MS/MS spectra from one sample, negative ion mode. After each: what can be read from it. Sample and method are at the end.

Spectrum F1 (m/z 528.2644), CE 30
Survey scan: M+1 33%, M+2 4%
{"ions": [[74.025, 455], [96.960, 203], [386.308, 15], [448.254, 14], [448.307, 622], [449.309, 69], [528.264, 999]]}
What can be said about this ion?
Tentatively CC(CCC(=O)NCC(=O)O)C1CCC2C3C(O)CC4CC(OS(=O)(=O)O)CCC4(C)C3CCC12C or a related isomer (C26H43NO8S, [M-H]-). Class: Steroids and steroid derivatives. (p = 0.51). tR 9.9 min.
Structure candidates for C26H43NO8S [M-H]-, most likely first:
  CC(CCC(=O)NCC(=O)O)C1CCC2C3C(O)CC4CC(OS(=O)(=O)O)CCC4(C)C3CCC12C 0.15
  glycochenodeoxycholic acid 7-sulfate, CC(CCC(=O)NCC(=O)O)C1CCC2C3C(OS(=O)(=O)O)CC4CC(O)CCC4(C)C3CCC12C 0.12
  glycodeoxycholic acid 3-sulfate, CC(CCC(=O)NCC(=O)O)C1CCC2C3CCC4CC(OS(=O)(=O)O)CCC4(C)C3CC(O)C12C 0.05
  none of these 0.68
Peak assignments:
  528.264 = C26H42NO8S- (precursor)
  448.307 = C26H42NO5- (loss of SO3)
  96.960 = HO4S-
  74.025 = C2H4NO2-

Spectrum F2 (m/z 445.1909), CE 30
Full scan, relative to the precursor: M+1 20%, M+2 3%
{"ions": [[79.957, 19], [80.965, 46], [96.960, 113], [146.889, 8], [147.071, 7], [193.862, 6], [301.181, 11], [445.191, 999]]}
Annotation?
C21H33O8S-; most likely C21H34O8S as [M-H]-. No structure assigned. (p = 0.76). tR 9.9 min.
Structure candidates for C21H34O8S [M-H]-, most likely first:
  Ptilosteroid A, C=CC1C(O)C(O)C2C3CCC4C(O)C(O)C(OS(=O)(=O)O)CC4(C)C3CCC12C 0.34
  CC12CCC(O)CC1CCC1C2C(O)CC2(C)C1CCC2(O)C(=O)COS(=O)(=O)O (in silico) 0.03
  none of these 0.63
Peak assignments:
  445.191 = C21H33O8S- (precursor)
  301.181 = C19H25O3-
  96.960 = HO4S-
  80.965 = HO3S-

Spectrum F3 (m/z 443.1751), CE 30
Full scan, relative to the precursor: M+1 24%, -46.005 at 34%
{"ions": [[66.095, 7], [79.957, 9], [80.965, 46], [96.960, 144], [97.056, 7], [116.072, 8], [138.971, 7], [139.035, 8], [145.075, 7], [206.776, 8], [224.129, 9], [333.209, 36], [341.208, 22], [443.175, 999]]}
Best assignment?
Composition C21H31O8S-; not identified further. Class: Steroids and steroid derivatives. This scan alone may not settle the call. (p = 0.94). tR 10.0 min.
Peak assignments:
  443.175 = C21H31O8S- (precursor)
  138.971 = C2H3O5S-
  96.960 = HO4S-
  80.965 = HO3S-

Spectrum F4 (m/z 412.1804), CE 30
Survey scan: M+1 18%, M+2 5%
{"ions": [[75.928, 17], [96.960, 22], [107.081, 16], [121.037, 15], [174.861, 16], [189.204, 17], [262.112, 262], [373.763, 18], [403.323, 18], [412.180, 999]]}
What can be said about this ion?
Candidate ion formulas, none certain: C20H30NO6S- (42% of fragment height). tR 10.0 min.

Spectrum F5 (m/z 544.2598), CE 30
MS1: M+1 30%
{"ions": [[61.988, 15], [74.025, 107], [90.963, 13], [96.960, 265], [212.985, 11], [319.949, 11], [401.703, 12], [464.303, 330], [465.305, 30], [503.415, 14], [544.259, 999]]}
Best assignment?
Tentatively CC(CCC(=O)NCC(=O)O)C1CCC2C3C(O)CC4CC(OS(=O)(=O)O)CCC4(C)C3CC(O)C12C or a related isomer (C26H43NO9S, [M-H]-). Class: Steroids and steroid derivatives. (p = 0.51). tR 10.0 min.
Structure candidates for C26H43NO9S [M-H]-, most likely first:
  CC(CCC(=O)NCC(=O)O)C1CCC2C3C(O)CC4CC(OS(=O)(=O)O)CCC4(C)C3CC(O)C12C 0.13
  CC(CCC(=O)NCC(=O)O)C1CCC2C3C(OS(=O)(=O)O)CC4CC(O)CCC4(C)C3CC(O)C12C 0.10
  Cholane glycine derivative, CC(CCC(=O)NCC(=O)O)C1CCC2C3C(O)CC4CC(O)CCC4(C)C3CC(OS(=O)(=O)O)C12C 0.06
  none of these 0.71
Peak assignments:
  544.259 = C26H42NO9S- (precursor)
  464.303 = C26H42NO6- (loss of SO3)
  96.960 = HO4S-
  74.025 = C2H4NO2-

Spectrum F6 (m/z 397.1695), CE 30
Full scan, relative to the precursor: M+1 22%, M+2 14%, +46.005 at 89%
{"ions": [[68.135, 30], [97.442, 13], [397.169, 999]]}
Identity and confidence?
Tentative composition C20H29O6S-. Another ion of the same compound would help confirm this. tR 10.0 min.

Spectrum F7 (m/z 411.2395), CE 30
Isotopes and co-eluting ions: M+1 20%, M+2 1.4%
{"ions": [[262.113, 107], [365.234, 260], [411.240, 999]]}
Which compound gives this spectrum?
Composition C22H35O7-; not identified further. This scan alone may not settle the call. (p = 0.95). tR 10.0 min.
Peak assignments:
  411.240 = C22H35O7- (precursor)
  365.234 = C21H33O5- (loss of CH2O2)

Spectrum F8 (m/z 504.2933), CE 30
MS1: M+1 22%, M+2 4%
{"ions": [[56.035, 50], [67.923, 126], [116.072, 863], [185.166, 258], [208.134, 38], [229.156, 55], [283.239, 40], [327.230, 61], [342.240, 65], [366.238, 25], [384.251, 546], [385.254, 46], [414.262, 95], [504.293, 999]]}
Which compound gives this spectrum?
Tentative composition C23H42N3O9-. (p = 0.51). tR 10.2 min.
Peak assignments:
  504.293 = C23H42N3O9- (precursor)
  384.251 = C19H34N3O5-
  342.240 = C17H32N3O4-
  283.239 = C16H31N2O2-
  229.156 = C11H21N2O3-
  208.134 = C12H18NO2-
  185.166 = C10H21N2O-
  116.072 = C5H10NO2-

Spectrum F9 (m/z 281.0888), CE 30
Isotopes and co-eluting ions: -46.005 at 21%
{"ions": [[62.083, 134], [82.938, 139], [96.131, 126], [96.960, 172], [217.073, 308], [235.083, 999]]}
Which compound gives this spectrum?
Tentative composition C10H17O9-. This scan alone may not settle the call. (p = 0.73). tR 10.2 min.
Peak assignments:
  235.083 = C9H15O7- (loss of CH2O2)
  217.073 = C9H13O6- (loss of CH2O2 + H2O)

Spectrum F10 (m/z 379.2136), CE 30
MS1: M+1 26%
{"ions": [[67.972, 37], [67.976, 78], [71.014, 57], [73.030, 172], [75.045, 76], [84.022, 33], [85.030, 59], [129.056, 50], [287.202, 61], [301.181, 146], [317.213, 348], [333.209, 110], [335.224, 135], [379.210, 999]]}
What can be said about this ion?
Losses from the precursor: CO2 to 335.224, CH2O2 to 333.209. Candidate ion formulas, none certain: C21H31O6- (69% of fragment height). Under C21H31O6-: main product ions: 335.224 C20H31O4-, 317.213 C20H29O3-, 301.181 C19H25O3-, 287.202 C19H27O2-, 129.056 C6H9O3-, 85.030 C4H5O2-, 75.045 C3H7O2-, 73.030 C3H5O2-, 71.014 C3H3O2-. tR 10.2 min.

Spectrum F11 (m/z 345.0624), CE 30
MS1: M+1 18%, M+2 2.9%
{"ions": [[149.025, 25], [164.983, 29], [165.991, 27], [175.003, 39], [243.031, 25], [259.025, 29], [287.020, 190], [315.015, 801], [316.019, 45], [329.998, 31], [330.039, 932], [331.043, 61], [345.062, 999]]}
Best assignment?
Tentatively Axillarin, COc1c(O)cc2oc(-c3ccc(O)c(O)c3)c(OC)c(=O)c2c1O or a related isomer (C17H14O8, [M-H]-). Class: Flavonoids. (p = 0.66). tR 10.2 min.
Peak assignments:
  345.062 = C17H13O8- (precursor)
  330.039 = C16H10O8-•

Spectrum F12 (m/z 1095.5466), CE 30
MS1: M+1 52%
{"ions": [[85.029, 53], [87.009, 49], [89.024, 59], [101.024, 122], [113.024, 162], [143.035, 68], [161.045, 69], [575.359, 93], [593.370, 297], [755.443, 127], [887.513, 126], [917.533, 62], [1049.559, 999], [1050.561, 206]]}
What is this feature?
Not annotated. tR 10.2 min.

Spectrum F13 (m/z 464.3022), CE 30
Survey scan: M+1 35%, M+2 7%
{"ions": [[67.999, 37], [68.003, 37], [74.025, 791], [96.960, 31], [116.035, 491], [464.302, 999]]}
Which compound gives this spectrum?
C26H42NO6-; most likely C26H43NO6 as [M-H]-. No structure assigned. Class: Steroids and steroid derivatives. (p = 0.99). tR 10.3 min.
Structure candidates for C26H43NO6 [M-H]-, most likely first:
  CC(C(O)CC(=O)NCC(=O)O)C1CCC2C3C(O)CC4CC(O)CCC4(C)C3CCC12C (in silico) 0.11
  none of these 0.89
Peak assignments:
  464.302 = C26H42NO6- (precursor)
  116.035 = C4H6NO3-
  74.025 = C2H4NO2-

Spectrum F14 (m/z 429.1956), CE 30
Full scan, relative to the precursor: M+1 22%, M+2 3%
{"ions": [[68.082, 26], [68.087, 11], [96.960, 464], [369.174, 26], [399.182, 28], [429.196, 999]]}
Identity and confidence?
Candidate ion formulas, none certain: C21H33O7S- (48% of fragment height). tR 10.3 min.

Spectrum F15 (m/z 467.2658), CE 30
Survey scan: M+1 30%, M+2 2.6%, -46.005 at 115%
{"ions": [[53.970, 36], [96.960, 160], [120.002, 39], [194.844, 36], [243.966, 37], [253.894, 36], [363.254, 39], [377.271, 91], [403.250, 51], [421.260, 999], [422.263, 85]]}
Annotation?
Tentative composition C25H39O8-. (p = 0.88). tR 10.3 min.
Peak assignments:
  421.260 = C24H37O6- (loss of CH2O2)

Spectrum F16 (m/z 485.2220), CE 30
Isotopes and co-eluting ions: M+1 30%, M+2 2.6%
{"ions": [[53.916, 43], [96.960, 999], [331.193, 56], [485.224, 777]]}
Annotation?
C24H37O8S-; most likely C24H38O8S as [M-H]-. No structure assigned. Class: Steroids and steroid derivatives. (p = 0.82). tR 10.4 min.
Structure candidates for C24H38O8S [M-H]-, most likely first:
  CC(CCC(=O)O)C1CCC2C3C(OS(=O)(=O)O)CC4CC(=O)CCC4(C)C3CC(O)C12C 0.23
  CC(CCC(=O)O)C1CCC2C3C(O)CC4CC(OS(=O)(=O)O)CCC4(C)C3CC(=O)C12C (in silico) 0.05
  none of these 0.72
Peak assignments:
  485.224 = C24H37O8S- (precursor)
  96.960 = HO4S-

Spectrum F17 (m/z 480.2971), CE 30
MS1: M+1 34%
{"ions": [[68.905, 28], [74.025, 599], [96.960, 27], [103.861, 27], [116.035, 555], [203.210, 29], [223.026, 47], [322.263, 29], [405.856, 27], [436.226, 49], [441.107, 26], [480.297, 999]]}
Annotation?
Tentative composition C26H42NO7-. Class: Steroids and steroid derivatives. (p = 0.90). tR 10.4 min.
Structure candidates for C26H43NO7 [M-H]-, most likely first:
  CC(CCC(=O)NCC(=O)O)C1CCC2C3C(O)CC4C(O)C(O)CCC4(C)C3CC(O)C12C 0.13
  CC(CCC(=O)NCC(=O)O)C1CCC2C3C(O)C(O)C4CC(O)CCC4(C)C3CC(O)C12C (in silico) 0.05
  none of these 0.82
Peak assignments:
  480.297 = C26H42NO7- (precursor)
  116.035 = C4H6NO3-
  74.025 = C2H4NO2-

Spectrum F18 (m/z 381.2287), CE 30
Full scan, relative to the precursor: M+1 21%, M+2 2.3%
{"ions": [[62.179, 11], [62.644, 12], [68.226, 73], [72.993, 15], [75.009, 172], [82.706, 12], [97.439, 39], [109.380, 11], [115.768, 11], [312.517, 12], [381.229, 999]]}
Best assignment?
Tentative composition C21H33O6-. (p = 0.81). tR 10.4 min.
Peak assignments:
  381.229 = C21H33O6- (precursor)
  75.009 = C2H3O3-
  72.993 = C2HO3-

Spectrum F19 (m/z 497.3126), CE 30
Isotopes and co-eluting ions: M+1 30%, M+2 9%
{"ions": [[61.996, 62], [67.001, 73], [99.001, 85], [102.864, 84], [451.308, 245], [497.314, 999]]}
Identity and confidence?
Composition C27H45O8-; not identified further. tR 10.4 min.

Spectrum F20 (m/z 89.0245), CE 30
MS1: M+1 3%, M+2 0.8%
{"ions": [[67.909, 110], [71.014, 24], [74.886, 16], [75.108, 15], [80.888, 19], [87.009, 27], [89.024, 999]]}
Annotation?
C3H5O3-; most likely C3H6O3 as [M-H]-. No structure assigned. tR 10.5 min.

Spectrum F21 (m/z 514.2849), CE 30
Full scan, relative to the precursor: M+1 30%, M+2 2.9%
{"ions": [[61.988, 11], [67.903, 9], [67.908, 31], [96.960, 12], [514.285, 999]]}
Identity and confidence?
Tentative composition C26H44NO7S-. tR 10.5 min.

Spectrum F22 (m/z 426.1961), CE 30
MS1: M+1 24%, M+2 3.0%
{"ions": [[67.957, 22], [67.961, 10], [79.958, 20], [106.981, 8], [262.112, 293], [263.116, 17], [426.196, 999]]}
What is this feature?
Tentative composition C21H32NO6S-. (p = 0.54). tR 10.5 min.
Peak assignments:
  426.196 = C21H32NO6S- (precursor)
  262.112 = C11H20NO4S-

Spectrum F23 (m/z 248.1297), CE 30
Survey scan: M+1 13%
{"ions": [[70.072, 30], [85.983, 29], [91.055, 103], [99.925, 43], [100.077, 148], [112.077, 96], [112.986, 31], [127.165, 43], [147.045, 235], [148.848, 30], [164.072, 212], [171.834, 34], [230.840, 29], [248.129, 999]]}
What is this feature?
Candidate ion formulas, none certain: C14H18NO3- (50% of fragment height). The first would be C14H19NO3 as [M-H]-. Under C14H18NO3-: fragments: 164.072 C9H10NO2-, 147.045 C9H7O2-, 112.077 C6H10NO-, 100.077 C5H10NO-, 91.055 C7H7-. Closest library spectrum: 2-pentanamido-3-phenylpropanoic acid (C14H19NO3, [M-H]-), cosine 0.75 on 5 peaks; too weak to name it. tR 10.5 min.

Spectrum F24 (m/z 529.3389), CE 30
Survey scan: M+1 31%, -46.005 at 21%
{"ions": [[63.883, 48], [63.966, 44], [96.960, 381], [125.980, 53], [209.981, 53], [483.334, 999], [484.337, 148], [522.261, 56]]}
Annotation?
Tentative composition C28H49O9-. Another ion of the same compound would help confirm this. (p = 0.59). tR 10.6 min.
Peak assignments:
  483.334 = C27H47O7- (loss of CH2O2)

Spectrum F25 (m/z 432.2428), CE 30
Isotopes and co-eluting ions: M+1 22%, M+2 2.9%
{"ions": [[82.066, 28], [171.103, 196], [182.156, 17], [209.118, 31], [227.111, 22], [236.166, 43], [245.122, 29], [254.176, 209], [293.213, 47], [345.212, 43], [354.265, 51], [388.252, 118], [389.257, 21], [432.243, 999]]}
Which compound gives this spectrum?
Losses from the precursor: CO2 to 388.252. Candidate ion formulas, none certain: C21H38NO6S- (70% of fragment height). The first would be C21H39NO6S as [M-H]-. Under C21H38NO6S-: peaks explained: 388.252 C20H38NO4S-, 354.265 C20H36NO4-, 254.176 C14H24NO3-, 245.122 C12H21O3S-, 236.166 C14H22NO2-, 227.111 C12H19O2S-, 209.118 C12H17O3-, 182.156 C11H20NO-, 171.103 C9H15O3-, 82.066 C5H8N-. tR 10.6 min.

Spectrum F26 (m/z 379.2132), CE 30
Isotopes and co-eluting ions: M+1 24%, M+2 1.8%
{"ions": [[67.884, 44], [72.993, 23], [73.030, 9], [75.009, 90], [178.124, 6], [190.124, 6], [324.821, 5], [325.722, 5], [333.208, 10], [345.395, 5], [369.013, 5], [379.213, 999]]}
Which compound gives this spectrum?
Losses from the precursor: CH2O2 to 333.208. tR 10.6 min.

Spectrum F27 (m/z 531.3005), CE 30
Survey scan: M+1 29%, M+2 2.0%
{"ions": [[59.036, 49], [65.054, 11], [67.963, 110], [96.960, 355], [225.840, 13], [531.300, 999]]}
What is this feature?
Likely 5b-Cyprinol sulfate, CC(CCCC(CO)COS(=O)(=O)O)C1CCC2C3C(O)CC4CC(O)CCC4(C)C3CC(O)C12C or a close isomer (C27H48O8S, [M-H]-). Class: Steroids and steroid derivatives. (p = 0.76). tR 10.6 min.
Structure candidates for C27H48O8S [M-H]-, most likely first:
  5b-Cyprinol sulfate, CC(CCCC(CO)COS(=O)(=O)O)C1CCC2C3C(O)CC4CC(O)CCC4(C)C3CC(O)C12C 0.42
  CC(C)C(O)CCC(C)C1CC(OS(=O)(=O)O)C2C3CC(O)C4(O)CC(O)CCC4(C)C3CCC12C 0.07
  none of these 0.51
Peak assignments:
  531.300 = C27H47O8S- (precursor)
  96.960 = HO4S-

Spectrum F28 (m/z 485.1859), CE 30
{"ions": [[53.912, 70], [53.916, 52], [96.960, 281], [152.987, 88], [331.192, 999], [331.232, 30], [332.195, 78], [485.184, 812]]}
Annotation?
Tentative composition C23H33O9S-. (p = 0.57) The spectrum may be mixed. tR 10.7 min.
Peak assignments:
  485.184 = C23H33O9S- (precursor)
  331.192 = C20H27O4-
  152.987 = C3H5O5S-
  96.960 = HO4S-

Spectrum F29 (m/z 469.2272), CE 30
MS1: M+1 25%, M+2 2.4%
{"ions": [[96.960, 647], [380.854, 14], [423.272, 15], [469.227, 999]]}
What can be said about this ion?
Tentative composition C24H37O7S-. (p = 0.51). tR 10.7 min.
Peak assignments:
  469.227 = C24H37O7S- (precursor)
  96.960 = HO4S-

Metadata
MS platform: Thermo Scientific Q Exactive Plus
MassIVE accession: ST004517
